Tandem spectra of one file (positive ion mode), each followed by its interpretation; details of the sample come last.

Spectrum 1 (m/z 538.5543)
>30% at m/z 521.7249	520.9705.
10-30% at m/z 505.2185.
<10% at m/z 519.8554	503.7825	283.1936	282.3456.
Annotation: Ion formula C35H72NO2+; adduct and structure open. This scan alone may not settle the call. RT = 3259 s

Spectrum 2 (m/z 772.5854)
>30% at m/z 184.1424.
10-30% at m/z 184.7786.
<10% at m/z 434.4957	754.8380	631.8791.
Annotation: Tentative composition C43H83NO8P+. Much of the strong signal is not assigned to this ion. RT = 3293 s

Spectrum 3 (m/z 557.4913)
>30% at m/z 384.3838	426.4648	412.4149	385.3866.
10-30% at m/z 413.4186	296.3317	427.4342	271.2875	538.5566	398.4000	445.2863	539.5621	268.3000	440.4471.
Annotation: Not annotated. RT = 3331 s

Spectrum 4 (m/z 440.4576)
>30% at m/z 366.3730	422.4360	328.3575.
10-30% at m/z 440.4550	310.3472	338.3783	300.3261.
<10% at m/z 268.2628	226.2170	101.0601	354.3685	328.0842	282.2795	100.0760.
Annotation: Fragments with one fitting formula: 101.0601 C5H9O2+, 100.0760 C5H10NO+. RT = 3339 s

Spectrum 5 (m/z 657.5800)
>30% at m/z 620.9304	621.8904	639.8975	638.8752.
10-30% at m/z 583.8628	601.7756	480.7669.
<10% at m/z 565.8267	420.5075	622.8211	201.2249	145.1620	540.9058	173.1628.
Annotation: Likely inorganic or metal-containing ion. (p = 0.65). RT = 3345 s

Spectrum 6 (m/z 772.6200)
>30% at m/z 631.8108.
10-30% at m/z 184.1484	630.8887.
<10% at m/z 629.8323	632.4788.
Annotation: Tentative composition C44H87NO7P+. Much of the strong signal is not assigned to this ion. RT = 3560 s

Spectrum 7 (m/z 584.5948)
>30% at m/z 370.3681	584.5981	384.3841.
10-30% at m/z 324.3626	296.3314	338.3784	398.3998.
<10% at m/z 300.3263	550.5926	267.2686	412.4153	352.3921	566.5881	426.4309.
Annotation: Tentative composition C37H78NO3+. (p = 0.77). RT = 3636 s.
Fragment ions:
267.2686 C18H35O+
296.3314 C20H42N+
300.3263 C19H42NO+
324.3626 C22H46N+
338.3784 C23H48N+
370.3681 C23H48NO2+
384.3841 C24H50NO2+
398.3998 C25H52NO2+
412.4153 C26H54NO2+
426.4309 C27H56NO2+
566.5881 C37H76NO2+ loss of H2O
584.5981 precursor

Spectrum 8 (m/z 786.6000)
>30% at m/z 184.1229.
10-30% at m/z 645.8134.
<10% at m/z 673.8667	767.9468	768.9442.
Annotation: Tentative composition C44H85NO8P+. RT = 3650 s

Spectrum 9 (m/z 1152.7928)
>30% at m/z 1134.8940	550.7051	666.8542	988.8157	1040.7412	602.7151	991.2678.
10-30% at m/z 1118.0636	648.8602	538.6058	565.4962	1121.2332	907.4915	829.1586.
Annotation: Tentative composition C60H114NO19+. This ion alone may not settle the call. Much of the strong signal is not assigned to this ion. RT = 3693 s

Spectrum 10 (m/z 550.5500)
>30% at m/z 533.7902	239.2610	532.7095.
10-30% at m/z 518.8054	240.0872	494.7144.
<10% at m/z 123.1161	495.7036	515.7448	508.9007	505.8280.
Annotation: Likely inorganic or metal-containing ion. (p = 0.65). RT = 3709 s

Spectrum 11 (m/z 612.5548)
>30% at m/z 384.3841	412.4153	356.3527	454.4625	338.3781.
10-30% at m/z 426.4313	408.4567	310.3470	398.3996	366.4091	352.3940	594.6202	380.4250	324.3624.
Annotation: Tentative composition C37H74NO5+. (p = 0.77). RT = 3736 s.
Fragment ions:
310.3470 C21H44N+
324.3624 C22H46N+
338.3781 C23H48N+
352.3940 C24H50N+
356.3527 C22H46NO2+
366.4091 C25H52N+
380.4250 C26H54N+
384.3841 C24H50NO2+
398.3996 C25H52NO2+
408.4567 C28H58N+
412.4153 C26H54NO2+
426.4313 C27H56NO2+
454.4625 C29H60NO2+

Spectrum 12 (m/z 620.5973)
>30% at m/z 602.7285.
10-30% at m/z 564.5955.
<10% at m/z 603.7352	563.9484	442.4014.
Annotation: Likely inorganic or metal-containing ion. (p = 0.65). RT = 3736 s

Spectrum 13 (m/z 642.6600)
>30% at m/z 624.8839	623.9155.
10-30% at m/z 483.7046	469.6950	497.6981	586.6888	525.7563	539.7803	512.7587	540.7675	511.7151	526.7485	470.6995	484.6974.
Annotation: Likely inorganic or metal-containing ion. (p = 0.65). RT = 3749 s

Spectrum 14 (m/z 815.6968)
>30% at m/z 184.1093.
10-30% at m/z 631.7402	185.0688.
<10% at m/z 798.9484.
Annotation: Probably SM 42:1;O2, C47H96N2O6P, as [M]+. (p = 0.81). RT = 3765 s.
Fragment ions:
184.1093 C6H19NO3P+
185.0688 C4H14N2O4P+

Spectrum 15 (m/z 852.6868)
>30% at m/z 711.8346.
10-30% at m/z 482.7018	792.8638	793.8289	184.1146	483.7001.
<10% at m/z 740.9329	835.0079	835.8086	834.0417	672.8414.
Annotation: Tentative composition C50H95NO7P+. This scan alone may not settle the call. RT = 3789 s

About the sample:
Sample origin: Homo sapiens
Mass spectrometer: LTQ Orbitrap Velos
Study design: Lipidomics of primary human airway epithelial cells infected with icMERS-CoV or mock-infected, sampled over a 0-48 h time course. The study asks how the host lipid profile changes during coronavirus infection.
This injection: method: lipidomics LC-MS/MS positive mode, HSS T3 column, LTQ Orbitrap Velos; time: 12 h; material: primary human airway epithelial cells; treatment: icMERS-CoV infection
Data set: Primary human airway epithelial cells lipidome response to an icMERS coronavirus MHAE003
